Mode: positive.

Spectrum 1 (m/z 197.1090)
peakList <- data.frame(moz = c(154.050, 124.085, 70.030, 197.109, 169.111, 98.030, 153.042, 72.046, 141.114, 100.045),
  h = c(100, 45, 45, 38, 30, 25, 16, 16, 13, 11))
No formula scored well. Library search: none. Elutes at 98 s.

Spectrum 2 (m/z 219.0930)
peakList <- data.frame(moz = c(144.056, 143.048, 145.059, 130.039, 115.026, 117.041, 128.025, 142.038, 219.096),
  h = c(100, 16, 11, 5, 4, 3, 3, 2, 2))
Likely inorganic or metal-containing ion. This scan alone may not settle the call. Elutes at 99 s.

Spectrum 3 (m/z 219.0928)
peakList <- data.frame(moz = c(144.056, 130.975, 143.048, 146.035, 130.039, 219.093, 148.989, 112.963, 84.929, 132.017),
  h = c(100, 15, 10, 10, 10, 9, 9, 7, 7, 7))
Likely inorganic or metal-containing ion. This scan alone may not settle the call. Elutes at 108 s.

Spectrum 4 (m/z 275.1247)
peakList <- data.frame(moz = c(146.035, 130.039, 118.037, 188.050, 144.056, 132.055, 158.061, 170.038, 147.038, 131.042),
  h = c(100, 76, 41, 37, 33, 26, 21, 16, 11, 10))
Low-mass fragments fit 144.056 C8H6N3+. No formula scored well. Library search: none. Elutes at 110 s.

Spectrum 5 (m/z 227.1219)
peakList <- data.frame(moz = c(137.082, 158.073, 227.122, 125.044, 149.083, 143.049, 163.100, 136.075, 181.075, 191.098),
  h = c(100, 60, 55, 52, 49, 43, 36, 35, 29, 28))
No formula scored well. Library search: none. Elutes at 113 s.

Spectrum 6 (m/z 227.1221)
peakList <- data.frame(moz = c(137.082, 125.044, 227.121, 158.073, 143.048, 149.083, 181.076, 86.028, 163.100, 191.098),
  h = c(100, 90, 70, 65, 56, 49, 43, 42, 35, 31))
No formula scored well. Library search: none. Elutes at 115 s.

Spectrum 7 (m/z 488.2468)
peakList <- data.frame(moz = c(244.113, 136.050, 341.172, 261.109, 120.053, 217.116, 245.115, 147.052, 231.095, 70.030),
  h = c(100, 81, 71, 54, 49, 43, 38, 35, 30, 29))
Low-mass fragments fit 136.050 C6H6N3O+. No formula scored well. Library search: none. Elutes at 116 s.

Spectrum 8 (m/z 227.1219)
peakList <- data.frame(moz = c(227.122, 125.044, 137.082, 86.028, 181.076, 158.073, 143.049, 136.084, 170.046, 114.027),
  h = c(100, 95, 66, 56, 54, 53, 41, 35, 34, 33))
No formula scored well. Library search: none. Elutes at 116 s.

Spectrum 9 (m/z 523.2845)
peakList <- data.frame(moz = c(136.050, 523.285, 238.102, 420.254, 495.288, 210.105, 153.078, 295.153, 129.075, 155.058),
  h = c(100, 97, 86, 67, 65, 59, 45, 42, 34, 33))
Neutral losses: CO to 495.288. Low-mass fragments fit 136.050 C6H6N3O+. No formula scored well. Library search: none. Elutes at 117 s.

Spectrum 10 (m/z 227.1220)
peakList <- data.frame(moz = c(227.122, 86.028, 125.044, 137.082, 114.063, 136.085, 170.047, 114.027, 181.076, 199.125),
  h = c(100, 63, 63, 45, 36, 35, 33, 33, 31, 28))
Possibly a dimer of the ion at 114.063. No formula scored well. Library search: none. Elutes at 118 s.

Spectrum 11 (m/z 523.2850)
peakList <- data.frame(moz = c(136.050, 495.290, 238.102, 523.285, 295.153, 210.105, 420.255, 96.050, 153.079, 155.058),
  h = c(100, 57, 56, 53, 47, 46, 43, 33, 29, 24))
Neutral losses: CO to 495.290. Low-mass fragments fit 136.050 C6H6N3O+. No formula scored well. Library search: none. Elutes at 120 s.

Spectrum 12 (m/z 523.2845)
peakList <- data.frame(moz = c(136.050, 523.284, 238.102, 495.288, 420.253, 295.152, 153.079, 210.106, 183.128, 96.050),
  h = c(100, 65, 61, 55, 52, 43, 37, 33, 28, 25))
Neutral losses: CO to 495.288. No formula scored well. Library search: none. Elutes at 121 s.

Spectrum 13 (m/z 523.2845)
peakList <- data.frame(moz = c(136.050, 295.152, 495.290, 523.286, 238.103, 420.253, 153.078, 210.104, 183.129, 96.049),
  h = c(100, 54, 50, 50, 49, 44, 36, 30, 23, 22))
Neutral losses: CO to 495.290. Low-mass fragments fit 136.050 C6H6N3O+. No formula scored well. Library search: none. Elutes at 123 s.

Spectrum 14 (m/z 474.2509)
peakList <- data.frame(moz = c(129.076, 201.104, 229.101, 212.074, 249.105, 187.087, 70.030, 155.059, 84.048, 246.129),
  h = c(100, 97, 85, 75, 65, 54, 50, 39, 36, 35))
No formula scored well. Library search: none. Elutes at 124 s.

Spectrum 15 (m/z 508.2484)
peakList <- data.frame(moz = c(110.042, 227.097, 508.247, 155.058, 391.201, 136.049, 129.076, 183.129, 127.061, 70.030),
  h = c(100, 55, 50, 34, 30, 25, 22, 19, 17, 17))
No formula scored well. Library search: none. Elutes at 127 s.

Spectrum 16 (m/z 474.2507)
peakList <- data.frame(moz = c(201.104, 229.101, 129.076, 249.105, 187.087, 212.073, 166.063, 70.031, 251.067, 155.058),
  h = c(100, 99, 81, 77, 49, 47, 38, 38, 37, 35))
No formula scored well. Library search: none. Elutes at 128 s.

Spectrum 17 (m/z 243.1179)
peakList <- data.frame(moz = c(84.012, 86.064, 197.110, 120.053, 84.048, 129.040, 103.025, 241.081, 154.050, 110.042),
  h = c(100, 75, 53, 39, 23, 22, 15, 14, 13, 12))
No formula scored well. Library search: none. Elutes at 128 s.

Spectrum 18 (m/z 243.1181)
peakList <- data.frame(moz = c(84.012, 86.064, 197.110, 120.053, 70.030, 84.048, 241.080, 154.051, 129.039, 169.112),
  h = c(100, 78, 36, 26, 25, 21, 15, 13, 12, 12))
No formula scored well. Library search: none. Elutes at 129 s.

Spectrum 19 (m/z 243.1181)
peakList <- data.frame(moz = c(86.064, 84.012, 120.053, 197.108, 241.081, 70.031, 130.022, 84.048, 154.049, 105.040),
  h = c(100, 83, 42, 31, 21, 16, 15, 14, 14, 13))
No formula scored well. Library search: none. Elutes at 131 s.

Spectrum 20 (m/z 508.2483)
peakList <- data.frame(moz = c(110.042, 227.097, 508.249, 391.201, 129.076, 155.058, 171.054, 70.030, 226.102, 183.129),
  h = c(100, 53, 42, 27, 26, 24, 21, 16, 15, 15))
No formula scored well. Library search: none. Elutes at 131 s.

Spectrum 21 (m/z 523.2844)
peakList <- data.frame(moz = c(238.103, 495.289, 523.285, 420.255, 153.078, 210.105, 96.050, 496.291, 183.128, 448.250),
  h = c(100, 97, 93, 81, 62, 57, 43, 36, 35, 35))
Neutral losses: CO to 495.289. No formula scored well. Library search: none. Elutes at 133 s.

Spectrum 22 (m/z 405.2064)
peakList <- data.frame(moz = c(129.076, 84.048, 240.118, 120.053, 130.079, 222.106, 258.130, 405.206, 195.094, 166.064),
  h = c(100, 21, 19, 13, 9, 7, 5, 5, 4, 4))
Probably not a sample metabolite as such: magnesium adduct ion, MgC14H34N2O8Na+. Elutes at 134 s.

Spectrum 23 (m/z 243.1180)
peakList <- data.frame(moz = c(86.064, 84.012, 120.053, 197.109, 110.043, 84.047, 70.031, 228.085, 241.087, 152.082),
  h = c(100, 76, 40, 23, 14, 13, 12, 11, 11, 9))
No formula scored well. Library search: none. Elutes at 135 s.

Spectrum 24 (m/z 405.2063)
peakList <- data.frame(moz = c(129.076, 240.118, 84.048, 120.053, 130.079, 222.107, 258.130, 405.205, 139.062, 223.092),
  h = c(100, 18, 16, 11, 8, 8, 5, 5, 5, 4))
Probably not a sample metabolite as such: magnesium adduct ion, MgC14H34N2O8Na+. Elutes at 136 s.

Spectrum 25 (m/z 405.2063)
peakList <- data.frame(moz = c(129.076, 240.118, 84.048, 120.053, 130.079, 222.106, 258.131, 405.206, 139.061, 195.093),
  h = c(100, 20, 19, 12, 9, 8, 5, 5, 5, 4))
Probably not a sample metabolite as such: magnesium adduct ion, MgC14H34N2O8Na+. Elutes at 138 s.

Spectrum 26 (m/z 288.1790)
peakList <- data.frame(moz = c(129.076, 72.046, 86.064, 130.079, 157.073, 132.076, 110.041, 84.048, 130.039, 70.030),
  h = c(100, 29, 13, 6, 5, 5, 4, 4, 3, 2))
Probably not a sample metabolite as such: magnesium adduct ion, MgC13H28O5+. Elutes at 138 s.

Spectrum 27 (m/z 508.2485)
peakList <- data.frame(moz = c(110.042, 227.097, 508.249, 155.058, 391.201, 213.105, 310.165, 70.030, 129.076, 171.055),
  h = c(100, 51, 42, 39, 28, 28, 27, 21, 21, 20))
No formula scored well. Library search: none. Elutes at 138 s.

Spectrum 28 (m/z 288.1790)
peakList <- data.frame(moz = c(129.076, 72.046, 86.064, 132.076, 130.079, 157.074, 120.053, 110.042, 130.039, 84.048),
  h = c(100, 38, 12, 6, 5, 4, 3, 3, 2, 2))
Probably not a sample metabolite as such: magnesium adduct ion, MgC13H28O5+. Elutes at 139 s.

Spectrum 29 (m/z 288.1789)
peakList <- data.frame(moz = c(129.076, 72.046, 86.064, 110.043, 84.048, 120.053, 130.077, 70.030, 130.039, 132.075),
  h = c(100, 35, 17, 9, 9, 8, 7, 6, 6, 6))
Probably not a sample metabolite as such: magnesium adduct ion, MgC13H28O5+. Elutes at 143 s.

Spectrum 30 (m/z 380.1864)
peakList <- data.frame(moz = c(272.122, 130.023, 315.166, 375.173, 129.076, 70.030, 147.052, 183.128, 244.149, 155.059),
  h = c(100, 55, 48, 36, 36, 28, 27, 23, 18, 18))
No formula scored well. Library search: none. Elutes at 144 s.

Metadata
Study organism: Skin microbe isolates
MS platform: impact HD
Study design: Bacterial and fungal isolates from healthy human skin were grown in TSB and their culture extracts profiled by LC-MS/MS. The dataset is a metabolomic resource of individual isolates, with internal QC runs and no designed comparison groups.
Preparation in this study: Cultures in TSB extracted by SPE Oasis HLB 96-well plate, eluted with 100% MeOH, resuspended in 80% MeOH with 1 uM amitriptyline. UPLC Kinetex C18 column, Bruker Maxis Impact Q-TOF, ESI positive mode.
Run details: medium: TSB; extract: SPE HLB, 100% MeOH elution; material: culture extract of skin isolate; setting: human skin isolate
Study: Human Skin Microbiome Isolates
MassIVE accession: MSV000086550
